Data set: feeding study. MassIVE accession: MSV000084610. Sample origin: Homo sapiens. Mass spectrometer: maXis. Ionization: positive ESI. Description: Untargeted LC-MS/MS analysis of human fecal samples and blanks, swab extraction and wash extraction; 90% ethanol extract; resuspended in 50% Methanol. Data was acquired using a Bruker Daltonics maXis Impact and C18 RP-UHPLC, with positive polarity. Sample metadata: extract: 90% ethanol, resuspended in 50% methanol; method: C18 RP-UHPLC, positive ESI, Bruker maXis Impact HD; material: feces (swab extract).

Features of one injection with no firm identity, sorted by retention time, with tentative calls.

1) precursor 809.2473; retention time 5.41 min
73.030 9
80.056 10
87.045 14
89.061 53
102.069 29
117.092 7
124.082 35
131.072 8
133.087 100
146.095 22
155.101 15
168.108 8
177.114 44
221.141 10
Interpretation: By mass alone: 89.061 C4H9O2+, 87.045 C4H7O2+, 73.030 C3H5O2+. Often a marker: 89.061 (polyethylene glycol unit); isomers are possible. Formula: undetermined. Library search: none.

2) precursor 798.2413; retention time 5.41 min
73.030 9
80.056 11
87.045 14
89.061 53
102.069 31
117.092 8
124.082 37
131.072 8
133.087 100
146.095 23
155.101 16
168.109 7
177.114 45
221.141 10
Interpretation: By mass alone: 89.061 C4H9O2+, 87.045 C4H7O2+, 73.030 C3H5O2+. Often a marker: 89.061 (polyethylene glycol unit); isomers are possible. Formula: undetermined. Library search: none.

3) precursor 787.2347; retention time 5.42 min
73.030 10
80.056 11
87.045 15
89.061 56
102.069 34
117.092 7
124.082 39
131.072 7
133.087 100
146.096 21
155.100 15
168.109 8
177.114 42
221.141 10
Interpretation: By mass alone: 89.061 C4H9O2+, 87.045 C4H7O2+, 73.030 C3H5O2+. Often a marker: 89.061 (polyethylene glycol unit); isomers are possible. Formula: undetermined. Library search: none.

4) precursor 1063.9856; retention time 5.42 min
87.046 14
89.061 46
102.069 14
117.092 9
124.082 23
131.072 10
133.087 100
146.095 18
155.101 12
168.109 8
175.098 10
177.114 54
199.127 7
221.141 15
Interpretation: By mass alone: 89.061 C4H9O2+, 87.046 C4H7O2+. Often a marker: 89.061 (polyethylene glycol unit); isomers are possible. Formula: undetermined. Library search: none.

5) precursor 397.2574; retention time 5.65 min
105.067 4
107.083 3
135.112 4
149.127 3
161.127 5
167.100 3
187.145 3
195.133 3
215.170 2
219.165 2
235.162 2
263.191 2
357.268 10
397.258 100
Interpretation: By mass alone: 149.127 C6H17N2O2+, 135.112 C5H15N2O2+. Formula: undetermined. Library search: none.

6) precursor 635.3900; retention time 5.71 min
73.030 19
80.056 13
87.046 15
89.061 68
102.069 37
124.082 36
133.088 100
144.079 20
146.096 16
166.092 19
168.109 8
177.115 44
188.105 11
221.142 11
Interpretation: By mass alone: 89.061 C4H9O2+, 87.046 C4H7O2+, 73.030 C3H5O2+. Often a marker: 89.061 (polyethylene glycol unit); isomers are possible. Formula: undetermined. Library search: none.

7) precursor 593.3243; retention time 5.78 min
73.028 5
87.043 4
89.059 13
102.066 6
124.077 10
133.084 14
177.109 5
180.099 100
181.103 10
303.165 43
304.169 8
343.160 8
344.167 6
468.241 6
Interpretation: By mass alone: 89.059 C4H9O2+, 73.028 C3H5O2+. Formula: undetermined. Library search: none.

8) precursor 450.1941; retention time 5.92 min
123.081 19 [C8H11O+]
194.118 13 [C11H16NO2+]
240.033 16 [C10H10NO4S+]
266.047 53 [C12H12NO4S+]
267.049 14
280.064 28 [C13H14NO4S+]
290.120 53 [C16H20NO2S+]
292.063 40 [C14H14NO4S+]
336.124 32
337.132 15
344.129 17
362.140 100 [C19H24NO4S+ loss of C4H8O2]
363.146 26
408.146 56 [C20H26NO6S+ loss of C3H6]
Interpretation: Tentative composition C23H32NO6S+. (p = 0.75)

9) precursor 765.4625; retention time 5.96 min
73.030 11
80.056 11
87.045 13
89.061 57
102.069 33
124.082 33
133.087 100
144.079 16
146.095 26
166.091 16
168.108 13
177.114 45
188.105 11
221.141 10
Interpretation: By mass alone: 89.061 C4H9O2+, 87.045 C4H7O2+, 73.030 C3H5O2+. Often a marker: 89.061 (polyethylene glycol unit); isomers are possible. Formula: undetermined. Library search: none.

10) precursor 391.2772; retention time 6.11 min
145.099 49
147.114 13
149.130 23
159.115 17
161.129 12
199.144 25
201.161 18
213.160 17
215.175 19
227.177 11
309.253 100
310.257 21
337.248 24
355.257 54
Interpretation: Mass differences fit 2 H2O to 355.257, 3 H2O to 337.248. Formula candidates: C19H39N2O6+ (83% of fragment height). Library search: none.

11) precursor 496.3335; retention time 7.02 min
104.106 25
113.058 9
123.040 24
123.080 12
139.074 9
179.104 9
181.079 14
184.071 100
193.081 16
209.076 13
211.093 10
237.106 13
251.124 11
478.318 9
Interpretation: Ion formula C24H51NO7P+; adduct and structure open.

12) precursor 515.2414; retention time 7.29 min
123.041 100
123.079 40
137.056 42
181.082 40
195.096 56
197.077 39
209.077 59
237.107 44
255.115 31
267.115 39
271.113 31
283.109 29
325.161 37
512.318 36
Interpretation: Tentative composition C21H35N6O9+. The call may need more than this one scan. (p = 0.71)

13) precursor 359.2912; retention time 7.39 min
93.069 34 [C7H9+]
95.085 46 [C7H11+]
107.085 48 [C8H11+]
109.100 30 [C8H13+]
121.100 48 [C9H13+]
123.079 26 [C8H11O+]
135.079 24 [C9H11O+]
135.115 86 [C10H15+]
149.131 100
161.133 25 [C12H17+]
163.146 37
177.125 28
195.136 24
359.293 28 [C24H39O2+ precursor]
Interpretation: Tentative composition C24H39O2+. Another ion of the same compound would help confirm this. (p = 0.85)

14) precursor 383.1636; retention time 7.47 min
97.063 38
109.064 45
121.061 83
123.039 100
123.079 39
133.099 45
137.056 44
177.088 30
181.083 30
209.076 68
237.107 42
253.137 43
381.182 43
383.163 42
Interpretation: Mass differences fit C6H10O4 to 237.107. Formula: undetermined. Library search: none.

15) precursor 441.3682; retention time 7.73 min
95.085 75 [C7H11+]
109.100 70 [C8H13+]
121.100 67 [C9H13+]
133.100 59 [C10H13+]
135.116 78 [C10H15+]
149.131 68
161.131 85 [C12H17+]
163.147 100
175.146 73
189.162 61 [C14H21+]
201.162 71
203.178 97
215.177 62
229.193 81
Interpretation: Ion formula C30H49O2+; adduct and structure open. Likely class: Prenol lipids. (p = 1.00)
